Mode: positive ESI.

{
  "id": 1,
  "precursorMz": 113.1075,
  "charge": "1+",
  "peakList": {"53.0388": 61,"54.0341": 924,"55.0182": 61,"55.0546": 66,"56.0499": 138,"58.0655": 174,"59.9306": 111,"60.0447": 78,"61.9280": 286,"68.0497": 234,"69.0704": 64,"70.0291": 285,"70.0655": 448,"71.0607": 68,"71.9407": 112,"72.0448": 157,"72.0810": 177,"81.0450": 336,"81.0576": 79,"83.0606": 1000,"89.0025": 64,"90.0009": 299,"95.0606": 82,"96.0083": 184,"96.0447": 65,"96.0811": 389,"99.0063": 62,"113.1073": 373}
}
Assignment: C6H13N2+; most likely C6H12N2 as [M+H]+. No structure assigned. Confidence 0.87. It comes off at 16.5 min.
Assigned peaks: m/z 53.0388 C4H5+ (loss of C2H8N2) | m/z 54.0341 C3H4N+ (loss of C3H9N) | m/z 55.0546 C4H7+ (loss of C2H6N2) | m/z 56.0499 C3H6N+ (loss of C3H7N) | m/z 58.0655 C3H8N+ (loss of C3H5N) | m/z 68.0497 C4H6N+ (loss of C2H7N) | m/z 69.0704 C5H9+ (loss of CH4N2) | m/z 70.0655 C4H8N+ (loss of C2H5N) | m/z 71.0607 C3H7N2+ (loss of C3H6) | m/z 72.0810 C4H10N+ (loss of C2H3N) | m/z 83.0606 C4H7N2+ (loss of C2H6) | m/z 96.0811 C6H10N+ (loss of NH3) | m/z 113.1073 C6H13N2+ precursor

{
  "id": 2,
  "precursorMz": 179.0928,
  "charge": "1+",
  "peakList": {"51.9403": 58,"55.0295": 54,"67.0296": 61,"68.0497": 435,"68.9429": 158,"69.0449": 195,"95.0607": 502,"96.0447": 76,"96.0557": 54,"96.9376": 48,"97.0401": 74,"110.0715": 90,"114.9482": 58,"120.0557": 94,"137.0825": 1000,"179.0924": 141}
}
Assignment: C8H11N4O+; most likely C8H10N4O as [M+H]+. No structure assigned. Confidence 0.82. It comes off at 16.5 min.
Assigned peaks: m/z 55.0295 C2H3N2+ (loss of C6H8N2O) | m/z 67.0296 C3H3N2+ (loss of C5H8N2O) | m/z 68.0497 C4H6N+ (loss of C4H5N3O) | m/z 69.0449 C3H5N2+ (loss of C5H6N2O) | m/z 95.0607 C5H7N2+ (loss of C3H4N2O) | m/z 96.0447 C5H6NO+ (loss of C3H5N3) | m/z 96.0557 C4H6N3+ (loss of C4H5NO) | m/z 97.0401 C4H5N2O+ (loss of C4H6N2) | m/z 110.0715 C5H8N3+ (loss of C3H3NO) | m/z 120.0557 C6H6N3+ (loss of C2H5NO) | m/z 137.0825 C6H9N4+ (loss of C2H2O) | m/z 179.0924 C8H11N4O+ precursor

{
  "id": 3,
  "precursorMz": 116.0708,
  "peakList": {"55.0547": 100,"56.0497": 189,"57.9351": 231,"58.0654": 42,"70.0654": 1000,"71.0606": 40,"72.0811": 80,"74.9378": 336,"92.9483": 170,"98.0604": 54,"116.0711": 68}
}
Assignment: Likely Proline, O=C(O)C1CCCN1 (C5H9NO2, [M+H]+). A better scan would help confirm this. Confidence 0.75. It comes off at 16.5 min.
Assigned peaks: m/z 55.0547 C4H7+ (loss of CH3NO2) | m/z 56.0497 C3H6N+ (loss of C2H4O2) | m/z 58.0654 C3H8N+ (loss of C2H2O2) | m/z 70.0654 C4H8N+ pyrrolinium (proline/pyrrolidine immonium) | m/z 72.0811 C4H10N+ (loss of CO2) | m/z 98.0604 C5H8NO+ (loss of H2O) | m/z 116.0711 C5H10NO2+ precursor
Candidates for C5H9NO2 [M+H]+, with the chance of each: Proline, O=C(O)C1CCCN1 (0.75) | 2-(prop-1-enylamino)acetic acid, CC=CNCC(=O)O (0.03) | other (0.22)

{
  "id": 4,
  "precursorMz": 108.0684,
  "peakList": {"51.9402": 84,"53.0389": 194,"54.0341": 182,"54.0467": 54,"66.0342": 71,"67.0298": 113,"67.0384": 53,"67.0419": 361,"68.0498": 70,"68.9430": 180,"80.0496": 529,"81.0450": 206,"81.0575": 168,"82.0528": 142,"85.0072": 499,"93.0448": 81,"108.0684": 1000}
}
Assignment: Losses from the precursor: HCN to 81.0575. Low-mass fragments fit 93.0448 C5H5N2+, 81.0450 C4H5N2+, 80.0496 C5H6N+, 68.0498 C4H6N+, 67.0298 C3H3N2+, 66.0342 C4H4N+, 54.0341 C3H4N+, 53.0389 C4H5+. It comes off at 16.6 min.

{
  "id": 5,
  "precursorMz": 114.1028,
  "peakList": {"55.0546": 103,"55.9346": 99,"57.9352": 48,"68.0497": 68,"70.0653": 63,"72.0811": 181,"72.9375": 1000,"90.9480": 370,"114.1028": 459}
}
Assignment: Ion formula probably C5H12N3+. Much of the strong signal is not assigned to this ion. It comes off at 16.6 min.

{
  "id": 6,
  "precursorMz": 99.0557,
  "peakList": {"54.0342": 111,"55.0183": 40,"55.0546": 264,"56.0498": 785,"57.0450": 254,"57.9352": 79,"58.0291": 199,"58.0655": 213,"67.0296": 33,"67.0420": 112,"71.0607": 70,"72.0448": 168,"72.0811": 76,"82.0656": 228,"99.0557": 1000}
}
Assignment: C4H7N2O+; most likely C4H6N2O as [M+H]+. No structure assigned. Confidence 0.70. It comes off at 16.6 min.
Assigned peaks: m/z 54.0342 C3H4N+ (loss of CH3NO) | m/z 55.0183 C3H3O+ (loss of CH4N2) | m/z 56.0498 C3H6N+ (loss of HNCO) | m/z 57.0450 C2H5N2+ (loss of C2H2O) | m/z 58.0291 C2H4NO+ (loss of C2H3N) | m/z 67.0296 C3H3N2+ (loss of CH4O) | m/z 71.0607 C3H7N2+ (loss of CO) | m/z 72.0448 C3H6NO+ (loss of HCN) | m/z 99.0557 C4H7N2O+ precursor

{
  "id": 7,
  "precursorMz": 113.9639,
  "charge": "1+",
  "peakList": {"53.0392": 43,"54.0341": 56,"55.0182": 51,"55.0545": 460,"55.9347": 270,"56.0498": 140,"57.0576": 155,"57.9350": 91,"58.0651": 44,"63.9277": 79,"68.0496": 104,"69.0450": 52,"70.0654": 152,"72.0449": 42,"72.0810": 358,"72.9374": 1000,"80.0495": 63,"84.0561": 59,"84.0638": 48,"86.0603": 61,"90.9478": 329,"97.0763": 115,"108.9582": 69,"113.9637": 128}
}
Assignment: Reads as iron adduct ion (FeC2H4NO+). Confidence 0.97. It comes off at 16.7 min.

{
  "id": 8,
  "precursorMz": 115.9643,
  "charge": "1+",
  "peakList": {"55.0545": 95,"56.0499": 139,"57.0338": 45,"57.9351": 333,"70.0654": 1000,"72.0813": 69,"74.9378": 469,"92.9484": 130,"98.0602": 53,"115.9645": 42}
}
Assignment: No annotation. It comes off at 16.7 min.

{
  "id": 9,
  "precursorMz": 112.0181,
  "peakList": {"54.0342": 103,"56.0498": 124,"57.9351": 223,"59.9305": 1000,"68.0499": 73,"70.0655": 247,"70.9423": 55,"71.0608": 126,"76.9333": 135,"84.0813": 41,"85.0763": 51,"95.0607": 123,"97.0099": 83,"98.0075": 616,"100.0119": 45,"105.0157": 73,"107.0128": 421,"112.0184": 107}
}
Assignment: Likely inorganic or metal-containing ion. A better scan would help confirm this. Confidence 0.78. It comes off at 16.7 min.

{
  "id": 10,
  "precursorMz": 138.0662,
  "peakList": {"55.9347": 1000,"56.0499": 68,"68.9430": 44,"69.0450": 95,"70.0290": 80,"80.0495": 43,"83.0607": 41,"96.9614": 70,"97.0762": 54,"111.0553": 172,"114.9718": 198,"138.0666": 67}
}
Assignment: C6H8N3O+; most likely C6H7N3O as [M+H]+. No structure assigned. Much of the strong signal is not assigned to this ion. It comes off at 16.7 min.

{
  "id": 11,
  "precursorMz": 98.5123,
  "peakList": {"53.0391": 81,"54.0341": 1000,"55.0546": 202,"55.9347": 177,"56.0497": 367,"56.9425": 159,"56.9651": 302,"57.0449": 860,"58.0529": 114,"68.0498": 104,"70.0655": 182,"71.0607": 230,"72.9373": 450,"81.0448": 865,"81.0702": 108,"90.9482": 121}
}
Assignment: Unknown. It comes off at 16.7 min.

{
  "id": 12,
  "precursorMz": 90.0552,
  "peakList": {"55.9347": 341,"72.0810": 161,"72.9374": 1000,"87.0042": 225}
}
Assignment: The ion is C3H8NO2+. Much of the strong signal is not assigned to this ion. It comes off at 16.7 min.

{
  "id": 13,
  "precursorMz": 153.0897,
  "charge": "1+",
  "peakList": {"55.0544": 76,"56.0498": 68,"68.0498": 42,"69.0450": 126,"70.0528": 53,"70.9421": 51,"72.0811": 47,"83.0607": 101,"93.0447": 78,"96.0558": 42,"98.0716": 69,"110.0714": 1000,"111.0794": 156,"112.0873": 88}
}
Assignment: Losses from the precursor: C2H2O to 111.0794. Low-mass fragments fit 112.0873 C5H10N3+, 110.0714 C5H8N3+, 98.0716 C4H8N3+, 93.0447 C5H5N2+, 83.0607 C4H7N2+, 55.0544 C4H7+. Possible markers: 110.0714 (histidine immonium). It comes off at 16.8 min.

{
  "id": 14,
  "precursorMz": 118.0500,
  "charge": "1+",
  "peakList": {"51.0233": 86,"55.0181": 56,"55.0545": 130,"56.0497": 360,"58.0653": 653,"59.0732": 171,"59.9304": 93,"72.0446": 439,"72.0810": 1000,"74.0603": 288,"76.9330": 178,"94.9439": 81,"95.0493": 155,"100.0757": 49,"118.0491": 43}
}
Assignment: The ion is C4H8NO3+. This ion alone may not settle the call. Confidence 0.95. It comes off at 16.8 min.
Assigned peaks: m/z 55.0181 C3H3O+ (loss of CH5NO2) | m/z 56.0497 C3H6N+ (loss of CH2O3) | m/z 72.0446 C3H6NO+ (loss of CH2O2) | m/z 74.0603 C3H8NO+ (loss of CO2) | m/z 118.0491 C4H8NO3+ precursor

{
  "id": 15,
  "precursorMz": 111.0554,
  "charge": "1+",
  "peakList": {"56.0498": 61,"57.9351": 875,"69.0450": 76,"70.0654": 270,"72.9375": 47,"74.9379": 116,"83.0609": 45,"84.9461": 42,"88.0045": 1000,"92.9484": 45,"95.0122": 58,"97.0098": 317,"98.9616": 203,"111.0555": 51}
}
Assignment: Ion formula probably C5H7N2O+. The call may need more than this one scan. Much of the strong signal is not assigned to this ion. It comes off at 16.8 min.

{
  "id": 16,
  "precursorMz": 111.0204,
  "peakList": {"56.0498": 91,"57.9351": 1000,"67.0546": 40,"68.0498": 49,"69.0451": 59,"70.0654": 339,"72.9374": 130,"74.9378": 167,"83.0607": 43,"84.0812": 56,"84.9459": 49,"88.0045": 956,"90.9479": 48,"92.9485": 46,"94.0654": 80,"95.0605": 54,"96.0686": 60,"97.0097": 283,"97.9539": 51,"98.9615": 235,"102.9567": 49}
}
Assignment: Likely inorganic or metal-containing ion. A better scan would help confirm this. Confidence 0.78. It comes off at 16.8 min.

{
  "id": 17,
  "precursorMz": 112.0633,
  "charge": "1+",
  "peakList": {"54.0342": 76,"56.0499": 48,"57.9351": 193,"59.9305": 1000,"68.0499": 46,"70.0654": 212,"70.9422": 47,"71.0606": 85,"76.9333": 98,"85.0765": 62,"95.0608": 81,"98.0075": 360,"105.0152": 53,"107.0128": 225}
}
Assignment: Low-mass fragments fit 95.0608 C5H7N2+, 71.0606 C3H7N2+, 70.0654 C4H8N+, 54.0342 C3H4N+. Possible markers: 70.0654 (proline immonium). It comes off at 16.9 min.

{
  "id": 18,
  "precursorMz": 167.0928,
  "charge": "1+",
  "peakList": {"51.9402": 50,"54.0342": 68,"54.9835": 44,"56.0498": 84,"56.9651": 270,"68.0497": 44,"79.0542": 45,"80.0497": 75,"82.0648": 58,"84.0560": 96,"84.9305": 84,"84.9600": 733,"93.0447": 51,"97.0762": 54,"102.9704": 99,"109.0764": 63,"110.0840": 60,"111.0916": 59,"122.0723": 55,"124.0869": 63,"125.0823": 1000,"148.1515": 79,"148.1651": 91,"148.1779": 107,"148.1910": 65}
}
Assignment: Ion formula probably C7H11N4O+. The call may need more than this one scan. Much of the strong signal is not assigned to this ion. It comes off at 16.9 min.

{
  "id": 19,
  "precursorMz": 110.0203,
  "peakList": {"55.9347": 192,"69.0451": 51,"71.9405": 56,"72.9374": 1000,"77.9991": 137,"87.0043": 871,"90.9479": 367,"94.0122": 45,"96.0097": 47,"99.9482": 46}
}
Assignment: Likely inorganic or metal-containing ion. Confidence 0.80. It comes off at 16.9 min.

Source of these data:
MS platform: Orbitrap Fusion Lumos
Study design: Aryl hydrocarbon receptor modulators were sought in white button mushrooms.
Preparation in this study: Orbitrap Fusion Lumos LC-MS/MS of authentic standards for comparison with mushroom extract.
Sample: run type: standard; material: 2,2-dithiobis(benzothiazole)
Study: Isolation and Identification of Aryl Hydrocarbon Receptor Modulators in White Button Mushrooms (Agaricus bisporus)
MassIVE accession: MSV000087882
